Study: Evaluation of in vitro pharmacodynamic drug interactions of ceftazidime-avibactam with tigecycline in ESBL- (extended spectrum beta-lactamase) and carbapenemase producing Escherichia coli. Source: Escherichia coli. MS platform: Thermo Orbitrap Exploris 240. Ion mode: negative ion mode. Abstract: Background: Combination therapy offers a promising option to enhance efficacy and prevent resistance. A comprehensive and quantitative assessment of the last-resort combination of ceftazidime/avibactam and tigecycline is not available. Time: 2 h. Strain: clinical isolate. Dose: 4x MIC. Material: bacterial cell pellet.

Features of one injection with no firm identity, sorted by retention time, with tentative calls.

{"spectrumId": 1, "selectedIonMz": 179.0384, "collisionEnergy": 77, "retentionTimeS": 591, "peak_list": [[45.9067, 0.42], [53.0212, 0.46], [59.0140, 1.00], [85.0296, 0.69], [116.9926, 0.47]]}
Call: C6H11O4S-; most likely C6H12O4S as [M-H]-. No structure assigned. Estimated probability 0.73. The spectrum may be mixed.
Chance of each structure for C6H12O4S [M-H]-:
  5-(2-sulfanylethyl)oxolane-2,3,4-triol, OC1OC(CCS)C(O)C1O: 8%
  6-(hydroxymethyl)-2-sulfanyloxane-3,4-diol, OCC1CC(O)C(O)C(S)O1: 6%
  CC(O)(C=S)C(O)C(O)CO: 3%
  not listed: 83%
Peaks:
  59.0140 C2H3O2- loss of C4H8O2S
  85.0296 C4H5O2- loss of C2H6O2S

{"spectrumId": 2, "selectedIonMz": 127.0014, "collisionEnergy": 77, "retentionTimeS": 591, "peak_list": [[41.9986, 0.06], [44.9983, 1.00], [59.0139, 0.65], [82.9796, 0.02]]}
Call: Likely salt cluster ion: C3H4O4Na-. Estimated probability 0.97.

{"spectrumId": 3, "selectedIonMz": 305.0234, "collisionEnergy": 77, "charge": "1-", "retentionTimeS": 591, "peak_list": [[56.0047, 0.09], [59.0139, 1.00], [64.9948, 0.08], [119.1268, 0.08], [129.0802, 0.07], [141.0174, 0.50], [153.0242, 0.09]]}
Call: Likely salt cluster ion: C8H12O8Na3-. A better scan would help confirm this. Estimated probability 0.95.

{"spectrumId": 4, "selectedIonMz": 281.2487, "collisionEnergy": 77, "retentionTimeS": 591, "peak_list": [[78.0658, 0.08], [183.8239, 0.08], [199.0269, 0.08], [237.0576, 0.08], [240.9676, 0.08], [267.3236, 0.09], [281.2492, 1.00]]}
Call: Tentative composition C18H33O2-.

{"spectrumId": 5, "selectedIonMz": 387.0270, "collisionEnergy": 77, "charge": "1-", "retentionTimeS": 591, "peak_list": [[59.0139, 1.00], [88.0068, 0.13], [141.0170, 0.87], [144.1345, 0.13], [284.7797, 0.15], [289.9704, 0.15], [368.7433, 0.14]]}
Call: Likely salt cluster ion: C10H15O10Na4-. A better scan would help confirm this. Estimated probability 0.82.

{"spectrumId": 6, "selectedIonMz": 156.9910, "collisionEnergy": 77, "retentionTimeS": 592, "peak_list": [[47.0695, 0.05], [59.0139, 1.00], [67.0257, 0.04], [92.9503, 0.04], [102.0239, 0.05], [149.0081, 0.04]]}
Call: Losses from the precursor: H3PO4 to 59.0139. No formula scored well. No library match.

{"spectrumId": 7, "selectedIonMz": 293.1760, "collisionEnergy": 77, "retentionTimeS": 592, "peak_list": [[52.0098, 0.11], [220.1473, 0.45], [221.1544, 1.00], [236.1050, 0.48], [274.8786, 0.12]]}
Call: Formula candidates: C17H25O4- 0.89. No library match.

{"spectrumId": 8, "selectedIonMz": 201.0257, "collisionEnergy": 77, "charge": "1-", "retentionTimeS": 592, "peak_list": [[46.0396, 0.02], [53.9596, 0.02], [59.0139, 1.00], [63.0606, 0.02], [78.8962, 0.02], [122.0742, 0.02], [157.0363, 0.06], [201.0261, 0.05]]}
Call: Formula candidates: C5H13O4S2- 0.09. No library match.

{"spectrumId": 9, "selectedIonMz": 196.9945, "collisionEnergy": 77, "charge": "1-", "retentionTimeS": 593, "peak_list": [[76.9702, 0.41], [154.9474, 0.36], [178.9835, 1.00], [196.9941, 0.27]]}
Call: Reads as inorganic or metal-containing ion. A better scan would help confirm this. Estimated probability 0.78.

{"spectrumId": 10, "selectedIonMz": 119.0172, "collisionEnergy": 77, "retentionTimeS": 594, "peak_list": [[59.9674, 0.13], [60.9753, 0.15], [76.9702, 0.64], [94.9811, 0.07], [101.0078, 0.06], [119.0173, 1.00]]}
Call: Tentative composition C4H7O2S-. Estimated probability 0.51.
Peaks:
  60.9753 CHOS- loss of C3H6O
  76.9702 CHO2S- loss of C3H6
  119.0173 precursor

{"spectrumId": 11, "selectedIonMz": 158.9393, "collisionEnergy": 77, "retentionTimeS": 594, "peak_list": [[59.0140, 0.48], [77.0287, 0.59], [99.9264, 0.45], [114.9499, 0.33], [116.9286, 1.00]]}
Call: Reads as inorganic or metal-containing ion. Estimated probability 0.80. The spectrum may be mixed.

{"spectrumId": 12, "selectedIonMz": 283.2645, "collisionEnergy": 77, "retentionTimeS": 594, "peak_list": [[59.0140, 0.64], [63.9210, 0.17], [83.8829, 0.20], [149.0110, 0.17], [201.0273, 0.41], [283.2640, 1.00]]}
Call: Composition C18H35O2-; not identified further. The spectrum may be mixed.

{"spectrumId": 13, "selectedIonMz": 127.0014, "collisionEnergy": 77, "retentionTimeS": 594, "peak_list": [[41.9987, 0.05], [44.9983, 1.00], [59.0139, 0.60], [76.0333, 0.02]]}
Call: Likely salt cluster ion: C3H4O4Na-. Estimated probability 0.97.

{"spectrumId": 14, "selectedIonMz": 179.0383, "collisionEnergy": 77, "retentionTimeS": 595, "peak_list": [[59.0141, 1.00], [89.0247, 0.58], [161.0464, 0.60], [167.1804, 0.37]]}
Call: C6H11O4S-; most likely C6H12O4S as [M-H]-. No structure assigned. Estimated probability 0.84. The spectrum may be mixed.
Chance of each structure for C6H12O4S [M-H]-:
  CC(O)(C=S)C(O)C(O)CO: 26%
  3,4,5,6-tetrahydroxyhexane-2-thione, CC(=S)C(O)C(O)C(O)CO: 6%
  not listed: 68%
Peaks:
  59.0141 C2H3O2- loss of C4H8O2S
  89.0247 C3H5O3- loss of C3H6OS

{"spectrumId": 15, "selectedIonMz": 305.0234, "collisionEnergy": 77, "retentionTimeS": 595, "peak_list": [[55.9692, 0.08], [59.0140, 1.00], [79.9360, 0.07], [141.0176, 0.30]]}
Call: Likely salt cluster ion: C8H12O8Na3-. A better scan would help confirm this. Estimated probability 0.95.
